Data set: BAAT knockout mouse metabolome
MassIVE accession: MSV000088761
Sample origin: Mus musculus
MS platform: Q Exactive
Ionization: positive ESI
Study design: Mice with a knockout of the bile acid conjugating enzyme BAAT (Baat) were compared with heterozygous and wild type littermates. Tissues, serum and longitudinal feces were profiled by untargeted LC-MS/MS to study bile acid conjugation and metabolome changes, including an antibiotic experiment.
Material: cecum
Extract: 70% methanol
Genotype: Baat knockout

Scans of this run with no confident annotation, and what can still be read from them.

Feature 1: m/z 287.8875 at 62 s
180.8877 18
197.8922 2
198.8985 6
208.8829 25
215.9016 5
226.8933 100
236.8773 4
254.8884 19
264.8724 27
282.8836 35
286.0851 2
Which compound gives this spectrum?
Reads as inorganic or metal-containing ion.

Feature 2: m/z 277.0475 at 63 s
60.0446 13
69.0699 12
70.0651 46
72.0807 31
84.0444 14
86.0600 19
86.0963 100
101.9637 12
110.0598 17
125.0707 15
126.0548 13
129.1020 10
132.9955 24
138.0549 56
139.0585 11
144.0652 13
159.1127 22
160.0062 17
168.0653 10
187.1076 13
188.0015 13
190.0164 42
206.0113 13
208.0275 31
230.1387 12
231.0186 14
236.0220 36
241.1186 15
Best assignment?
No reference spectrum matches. No confident formula. Fragments with one fitting formula: 168.0653 C8H10NO3+, 144.0652 C6H10NO3+, 138.0549 C7H8NO2+, 126.0548 C6H8NO2+, 125.0707 C6H9N2O+, 110.0598 C6H8NO+, 86.0963 C5H12N+, 86.0600 C4H8NO+, 84.0444 C4H6NO+, 72.0807 C4H10N+, 70.0651 C4H8N+, 69.0699 C5H9+, 60.0446 C2H6NO+. Often a marker: 86.0963 (leucine or isoleucine immonium), 70.0651 (proline immonium); isomers are possible.

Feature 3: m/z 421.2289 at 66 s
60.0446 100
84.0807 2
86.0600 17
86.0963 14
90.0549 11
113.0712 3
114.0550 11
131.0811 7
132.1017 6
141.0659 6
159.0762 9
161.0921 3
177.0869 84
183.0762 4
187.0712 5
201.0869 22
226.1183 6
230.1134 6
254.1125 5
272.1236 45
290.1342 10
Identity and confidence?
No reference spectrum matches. Ranked ion formulas (unconfirmed): C17H33N4O8+ 0.42. Fragments with one fitting formula: 159.0762 C6H11N2O3+, 141.0659 C6H9N2O2+, 132.1017 C6H14NO2+, 131.0811 C5H11N2O2+, 114.0550 C5H8NO2+, 90.0549 C3H8NO2+, 86.0963 C5H12N+, 86.0600 C4H8NO+, 60.0446 C2H6NO+.

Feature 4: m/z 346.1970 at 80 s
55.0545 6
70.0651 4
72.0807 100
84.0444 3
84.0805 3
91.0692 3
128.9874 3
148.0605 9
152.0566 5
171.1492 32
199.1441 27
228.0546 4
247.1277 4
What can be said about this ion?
[M+H]+ of C15H27N3O6; a weak lead is Val-Val-Glu, CC(C)C(N)C(=O)NC(C(=O)NC(CCC(=O)O)C(=O)O)C(C)C or something close to it.
Possible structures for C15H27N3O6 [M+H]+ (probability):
- Val-Val-Glu, CC(C)C(N)C(=O)NC(C(=O)NC(CCC(=O)O)C(=O)O)C(C)C 64%
- other 36%
Assigned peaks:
- m/z 55.0545 C4H7+
- m/z 70.0651 C4H8N+
- m/z 72.0807 C4H10N+
- m/z 148.0605 C5H10NO4+
- m/z 171.1492 C9H19N2O+
- m/z 199.1441 C10H19N2O2+

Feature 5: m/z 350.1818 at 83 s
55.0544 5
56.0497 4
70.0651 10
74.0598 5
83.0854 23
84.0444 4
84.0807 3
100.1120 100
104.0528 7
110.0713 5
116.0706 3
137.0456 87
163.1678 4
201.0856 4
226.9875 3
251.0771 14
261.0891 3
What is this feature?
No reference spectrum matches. Ranked ion formulas (unconfirmed): C16H24N5O4+ 0.74. The first would be C16H23N5O4 as [M+H]+. Assuming C16H24N5O4+: peaks explained: 251.0771 C10H11N4O4+, 137.0456 C5H5N4O+, 110.0713 C5H8N3+, 100.1120 C6H14N+, 84.0444 C4H6NO+, 83.0854 C6H11+, 74.0598 C3H8NO+, 70.0651 C4H8N+, 56.0497 C3H6N+, 55.0544 C4H7+.

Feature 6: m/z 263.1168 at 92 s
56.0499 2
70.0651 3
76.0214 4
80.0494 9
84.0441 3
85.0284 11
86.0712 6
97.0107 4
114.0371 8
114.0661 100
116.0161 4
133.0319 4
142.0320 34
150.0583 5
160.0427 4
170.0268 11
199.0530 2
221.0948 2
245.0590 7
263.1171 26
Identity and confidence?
[M+H]+ of C9H18N4O3S; a weak lead is CSCCC(NC(=O)CN(C)C(=N)N)C(=O)O or something close to it. Class: Carboxylic acids and derivatives. This scan alone may not settle the call.
Possible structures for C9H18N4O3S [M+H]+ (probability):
- CSCCC(NC(=O)CN(C)C(=N)N)C(=O)O 58%
- other 42%
Assigned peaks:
- m/z 80.0494 C5H6N+
- m/z 85.0284 C4H5O2+
- m/z 86.0712 C3H8N3+
- m/z 114.0371 C5H8NS+
- m/z 114.0661 C4H8N3O+
- m/z 116.0161 C4H6NOS+
- m/z 133.0319 C5H9O2S+
- m/z 142.0320 C6H8NOS+
- m/z 150.0583 C5H12NO2S+
- m/z 170.0268 C7H8NO2S+ loss of C2H11N3O
- m/z 263.1171 precursor

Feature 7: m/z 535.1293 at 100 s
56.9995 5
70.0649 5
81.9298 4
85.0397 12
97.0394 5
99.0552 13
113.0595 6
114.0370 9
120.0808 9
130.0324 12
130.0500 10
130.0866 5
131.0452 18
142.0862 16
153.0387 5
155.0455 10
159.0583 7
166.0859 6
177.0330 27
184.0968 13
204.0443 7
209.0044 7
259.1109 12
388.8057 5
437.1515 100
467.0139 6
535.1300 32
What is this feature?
C16H32N4O10PS2+; most likely C16H31N4O10PS2 as [M+H]+. No structure assigned.
Assigned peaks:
- m/z 70.0649 C4H8N+
- m/z 85.0397 C3H5N2O+
- m/z 97.0394 C4H5N2O+
- m/z 99.0552 C4H7N2O+
- m/z 113.0595 C6H9O2+
- m/z 114.0370 C5H8NS+
- m/z 120.0808 C8H10N+
- m/z 130.0324 C5H8NOS+
- m/z 130.0500 C5H8NO3+
- m/z 130.0866 C6H12NO2+
- m/z 131.0452 C4H7N2O3+
- m/z 142.0862 C7H12NO2+
- m/z 153.0387 C4H9O6+
- m/z 155.0455 C6H7N2O3+
- m/z 159.0583 C6H11N2OS+
- m/z 166.0859 C9H12NO2+
- m/z 184.0968 C9H14NO3+
- m/z 437.1515 C16H29N4O6S2+ loss of H3PO4
- m/z 535.1300 precursor

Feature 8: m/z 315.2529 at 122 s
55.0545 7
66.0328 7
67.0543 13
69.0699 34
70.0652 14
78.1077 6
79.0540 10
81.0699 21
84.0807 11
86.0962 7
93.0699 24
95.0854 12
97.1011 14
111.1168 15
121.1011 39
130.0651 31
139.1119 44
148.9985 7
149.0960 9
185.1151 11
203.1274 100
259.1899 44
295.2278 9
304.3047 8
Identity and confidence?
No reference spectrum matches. No confident formula. Losses from the precursor: C4H8 to 259.1899. Fragments with one fitting formula: 139.1119 C9H15O+, 130.0651 C9H8N+, 111.1168 C8H15+, 97.1011 C7H13+, 95.0854 C7H11+, 93.0699 C7H9+, 86.0962 C5H12N+, 84.0807 C5H10N+, 81.0699 C6H9+, 79.0540 C6H7+, 70.0652 C4H8N+, 69.0699 C5H9+, 67.0543 C5H7+, 55.0545 C4H7+. Often a marker: 130.0651 (indole methylene); isomers are possible.
